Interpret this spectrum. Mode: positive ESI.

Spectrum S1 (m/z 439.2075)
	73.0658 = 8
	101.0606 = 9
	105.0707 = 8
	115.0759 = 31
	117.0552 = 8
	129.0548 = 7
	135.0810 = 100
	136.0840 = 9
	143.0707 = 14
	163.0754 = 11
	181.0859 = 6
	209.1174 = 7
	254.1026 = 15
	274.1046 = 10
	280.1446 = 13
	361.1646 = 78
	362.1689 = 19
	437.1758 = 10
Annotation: Fragments with one fitting formula: 117.0552 C5H9O3+, 115.0759 C6H11O2+, 105.0707 C8H9+, 101.0606 C5H9O2+, 73.0658 C4H9O+. Candidate ion formulas, none certain: C21H31N2O8+ (score 0.30, explains 88%). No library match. Retention 9.1 min.

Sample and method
Organism or sample type: Fusarium fujikuroi
Acquired on: Q Exactive
Treatment: unconditioned medium control
Material: culture extract
Medium: high-nitrogen ICI medium (60 mM NH4NO3)
Title: Fusarium
Keywords: Co-Culture 10% ICI 100% ICI
